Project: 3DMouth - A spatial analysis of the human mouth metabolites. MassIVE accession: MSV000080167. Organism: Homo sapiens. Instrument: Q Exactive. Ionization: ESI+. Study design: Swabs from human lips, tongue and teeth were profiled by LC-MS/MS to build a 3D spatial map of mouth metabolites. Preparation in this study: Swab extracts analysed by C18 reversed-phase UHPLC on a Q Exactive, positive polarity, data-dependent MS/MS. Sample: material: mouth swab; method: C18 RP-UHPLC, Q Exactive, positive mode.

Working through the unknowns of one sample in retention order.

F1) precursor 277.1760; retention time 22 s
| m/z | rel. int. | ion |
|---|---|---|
| 84.046 | 47 |  |
| 84.082 | 15 |  |
| 84.960 | 112 |  |
| 87.045 | 17 |  |
| 100.076 | 374 | C5H10NO+ loss of C7H15NO4 |
| 101.080 | 16 |  |
| 102.092 | 16 |  |
| 102.972 | 18 |  |
| 112.077 | 116 |  |
| 114.092 | 54 | C6H12NO+ loss of C6H13NO4 |
| 130.086 | 361 | C6H12NO2+ loss of C6H13NO3 |
| 149.023 | 138 | C8H5O3+ loss of C4H20N2O2 |
| 159.090 | 23 |  |
| 174.112 | 527 | C8H16NO3+ loss of C4H9NO2 |
| 175.118 | 65 |  |
| 204.935 | 17 |  |
| 208.041 | 16 |  |
| 233.109 | 17 |  |
| 251.119 | 16 |  |
| 255.880 | 32 |  |
| 262.018 | 42 |  |
| 277.176 | 999 | precursor |
Likely formula C12H24N2O5 ([M+H]+, ion C12H25N2O5+). Class: Oxazinanes.
Possible structures for C12H24N2O5 [M+H]+ (probability): [O-][N+]1(CCOCC[N+]2([O-])CCOCC2)CCOCC1 (in silico), p=15% | 4-[2-(2-morpholin-4-yloxyethoxy)ethoxy]morpholine, C(CON1CCOCC1)OCCON1CCOCC1, p=4% | something else, p=81%

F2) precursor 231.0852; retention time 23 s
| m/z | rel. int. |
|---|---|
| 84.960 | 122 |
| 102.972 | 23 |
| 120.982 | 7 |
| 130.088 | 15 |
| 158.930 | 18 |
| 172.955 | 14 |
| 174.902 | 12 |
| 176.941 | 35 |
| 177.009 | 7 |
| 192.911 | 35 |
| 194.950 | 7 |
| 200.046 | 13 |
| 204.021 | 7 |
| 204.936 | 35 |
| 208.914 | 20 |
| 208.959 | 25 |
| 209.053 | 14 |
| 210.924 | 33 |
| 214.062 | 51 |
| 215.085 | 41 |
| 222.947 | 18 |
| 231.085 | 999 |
Ion formula probably C9H12N4NaO2+. Another ion of the same compound would help confirm this.

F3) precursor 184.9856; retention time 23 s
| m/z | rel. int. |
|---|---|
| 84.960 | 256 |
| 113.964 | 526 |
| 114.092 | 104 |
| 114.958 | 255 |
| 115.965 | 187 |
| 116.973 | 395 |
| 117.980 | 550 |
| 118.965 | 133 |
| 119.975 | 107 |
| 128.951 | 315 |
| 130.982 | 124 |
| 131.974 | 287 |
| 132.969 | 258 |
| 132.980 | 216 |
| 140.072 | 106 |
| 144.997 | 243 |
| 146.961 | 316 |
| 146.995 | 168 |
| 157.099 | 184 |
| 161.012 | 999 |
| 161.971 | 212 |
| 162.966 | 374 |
Reads as inorganic or metal-containing ion.

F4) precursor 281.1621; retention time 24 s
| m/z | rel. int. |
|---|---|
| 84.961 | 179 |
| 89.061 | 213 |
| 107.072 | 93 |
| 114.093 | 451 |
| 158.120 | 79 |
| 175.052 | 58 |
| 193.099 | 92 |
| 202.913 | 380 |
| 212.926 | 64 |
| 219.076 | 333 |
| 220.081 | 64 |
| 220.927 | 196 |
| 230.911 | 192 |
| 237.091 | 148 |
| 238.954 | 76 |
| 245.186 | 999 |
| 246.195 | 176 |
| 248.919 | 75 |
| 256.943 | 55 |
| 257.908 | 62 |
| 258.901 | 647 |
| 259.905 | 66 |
Mass differences fit HCl to 245.186. By mass alone: 107.072 C4H11O3+. No confident formula. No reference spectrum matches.

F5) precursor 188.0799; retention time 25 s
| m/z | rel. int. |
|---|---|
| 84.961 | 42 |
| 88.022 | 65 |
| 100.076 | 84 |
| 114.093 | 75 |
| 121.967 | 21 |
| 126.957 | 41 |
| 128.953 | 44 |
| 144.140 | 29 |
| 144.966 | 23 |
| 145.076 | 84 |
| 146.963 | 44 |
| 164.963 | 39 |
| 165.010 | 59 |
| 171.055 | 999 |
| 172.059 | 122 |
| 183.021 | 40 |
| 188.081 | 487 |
The ion is C8H11N3NaO+. Another ion of the same compound would help confirm this.

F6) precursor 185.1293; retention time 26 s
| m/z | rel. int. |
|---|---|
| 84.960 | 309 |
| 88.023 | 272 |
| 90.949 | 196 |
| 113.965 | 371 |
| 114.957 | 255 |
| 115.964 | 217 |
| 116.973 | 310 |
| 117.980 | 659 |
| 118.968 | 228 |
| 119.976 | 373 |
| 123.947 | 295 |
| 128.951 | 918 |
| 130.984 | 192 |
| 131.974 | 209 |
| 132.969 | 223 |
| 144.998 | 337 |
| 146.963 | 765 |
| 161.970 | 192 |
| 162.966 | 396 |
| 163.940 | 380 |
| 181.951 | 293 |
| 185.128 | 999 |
Ion formula probably C9H17N2O2+. Some main peaks are unassigned, so the spectrum may be mixed.

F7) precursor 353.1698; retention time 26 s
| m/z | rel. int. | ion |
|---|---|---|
| 188.056 | 36 |  |
| 188.079 | 999 | C8H11N3NaO+ loss of C8H11N3O |
| 189.066 | 189 | C10H9N2O2+ loss of C6H13N4Na |
| 189.085 | 100 |  |
Likely formula C8H11N3O ([2M+Na]+, ion C16H22N6NaO2+). Another ion of the same compound would help confirm this.

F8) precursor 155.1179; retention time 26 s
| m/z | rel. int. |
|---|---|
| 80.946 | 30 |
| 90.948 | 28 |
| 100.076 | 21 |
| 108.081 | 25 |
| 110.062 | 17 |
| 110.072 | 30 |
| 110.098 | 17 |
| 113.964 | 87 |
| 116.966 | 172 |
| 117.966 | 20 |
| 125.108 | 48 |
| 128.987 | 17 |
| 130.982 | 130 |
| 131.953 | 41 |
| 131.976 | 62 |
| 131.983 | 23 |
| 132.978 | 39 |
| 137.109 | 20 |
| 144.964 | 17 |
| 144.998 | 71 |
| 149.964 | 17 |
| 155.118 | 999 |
Likely formula C8H14N2O ([M+H]+, ion C8H15N2O+).

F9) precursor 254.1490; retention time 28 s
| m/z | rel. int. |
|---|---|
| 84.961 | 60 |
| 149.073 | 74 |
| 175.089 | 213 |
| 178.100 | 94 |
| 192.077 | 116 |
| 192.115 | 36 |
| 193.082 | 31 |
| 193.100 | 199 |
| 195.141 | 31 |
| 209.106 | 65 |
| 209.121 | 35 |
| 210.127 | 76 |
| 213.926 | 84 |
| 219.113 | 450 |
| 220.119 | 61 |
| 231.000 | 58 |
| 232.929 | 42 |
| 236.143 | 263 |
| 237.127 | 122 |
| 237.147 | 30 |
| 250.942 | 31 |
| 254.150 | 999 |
Mass differences fit H2O + NH3 to 219.113. No confident formula. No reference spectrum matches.

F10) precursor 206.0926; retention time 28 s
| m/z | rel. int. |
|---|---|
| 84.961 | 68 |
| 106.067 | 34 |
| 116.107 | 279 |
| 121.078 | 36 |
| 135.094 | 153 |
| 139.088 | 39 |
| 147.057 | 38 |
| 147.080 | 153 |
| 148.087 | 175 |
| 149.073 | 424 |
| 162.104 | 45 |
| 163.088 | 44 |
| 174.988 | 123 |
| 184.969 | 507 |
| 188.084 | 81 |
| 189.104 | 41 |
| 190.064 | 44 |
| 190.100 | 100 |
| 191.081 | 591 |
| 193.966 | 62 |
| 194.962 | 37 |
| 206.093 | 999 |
Ion formula probably C10H12N3O2+. This scan alone may not settle the call.

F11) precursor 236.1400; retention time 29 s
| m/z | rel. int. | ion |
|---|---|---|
| 84.961 | 106 |  |
| 88.076 | 999 | C4H10NO+ loss of C8H8N2O |
| 89.081 | 34 |  |
| 133.078 | 33 |  |
| 137.073 | 92 |  |
| 147.094 | 34 |  |
| 149.071 | 539 | C8H9N2O+ loss of C4H9NO |
| 149.109 | 33 |  |
| 155.072 | 78 |  |
| 169.935 | 48 |  |
| 176.082 | 785 | C9H10N3O+ loss of C3H8O |
| 183.915 | 165 |  |
| 193.109 | 391 |  |
| 201.926 | 241 |  |
| 203.942 | 150 |  |
| 207.137 | 617 | C11H17N3O+• |
| 208.143 | 94 |  |
| 213.922 | 754 |  |
| 219.936 | 90 |  |
| 219.982 | 43 |  |
| 231.933 | 157 |  |
| 236.140 | 271 | precursor |
Likely formula C12H17N3O2 ([M+H]+, ion C12H18N3O2+). This scan alone may not settle the call.
Possible structures for C12H17N3O2 [M+H]+ (probability): N-(3-amino-4-methylphenyl)morpholine-4-carboxamide, Cc1ccc(NC(=O)N2CCOCC2)cc1N, p=21% | N-(5-amino-2-methylphenyl)morpholine-4-carboxamide, Cc1ccc(N)cc1NC(=O)N1CCOCC1, p=4% | something else, p=75%

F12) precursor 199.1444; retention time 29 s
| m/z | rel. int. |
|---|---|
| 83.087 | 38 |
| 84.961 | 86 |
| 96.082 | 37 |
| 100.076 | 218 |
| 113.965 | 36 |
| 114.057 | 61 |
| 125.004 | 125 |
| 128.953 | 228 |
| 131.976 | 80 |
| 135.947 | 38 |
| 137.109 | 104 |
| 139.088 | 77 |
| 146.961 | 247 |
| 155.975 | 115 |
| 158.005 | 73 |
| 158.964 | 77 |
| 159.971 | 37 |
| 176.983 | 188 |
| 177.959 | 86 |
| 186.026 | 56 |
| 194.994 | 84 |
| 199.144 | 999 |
Ion formula probably C10H19N2O2+. Another ion of the same compound would help confirm this.

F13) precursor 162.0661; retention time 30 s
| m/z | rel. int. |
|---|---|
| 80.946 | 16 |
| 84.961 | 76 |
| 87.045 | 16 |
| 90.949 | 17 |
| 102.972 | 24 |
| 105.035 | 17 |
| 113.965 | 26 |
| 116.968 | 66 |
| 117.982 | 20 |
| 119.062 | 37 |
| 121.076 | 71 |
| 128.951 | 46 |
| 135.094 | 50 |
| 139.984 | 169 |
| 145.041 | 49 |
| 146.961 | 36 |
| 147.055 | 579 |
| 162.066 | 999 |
The ion is C8H8N3O+. This scan alone may not settle the call.

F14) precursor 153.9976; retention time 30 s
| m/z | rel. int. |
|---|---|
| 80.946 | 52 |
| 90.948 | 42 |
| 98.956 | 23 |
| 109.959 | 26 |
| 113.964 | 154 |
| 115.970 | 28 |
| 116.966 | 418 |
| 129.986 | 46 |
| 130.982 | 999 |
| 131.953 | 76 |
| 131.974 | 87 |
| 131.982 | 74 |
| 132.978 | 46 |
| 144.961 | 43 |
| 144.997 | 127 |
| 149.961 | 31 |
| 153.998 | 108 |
Reads as inorganic or metal-containing ion.

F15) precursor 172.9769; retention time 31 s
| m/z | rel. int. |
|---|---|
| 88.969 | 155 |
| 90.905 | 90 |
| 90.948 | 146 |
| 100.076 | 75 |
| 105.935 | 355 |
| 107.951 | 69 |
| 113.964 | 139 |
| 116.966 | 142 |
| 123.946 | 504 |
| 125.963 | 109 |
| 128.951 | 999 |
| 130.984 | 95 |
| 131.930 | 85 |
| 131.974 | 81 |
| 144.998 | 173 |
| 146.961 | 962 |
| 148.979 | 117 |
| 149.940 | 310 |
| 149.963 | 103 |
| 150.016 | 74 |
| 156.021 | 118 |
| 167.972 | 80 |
Reads as inorganic or metal-containing ion.
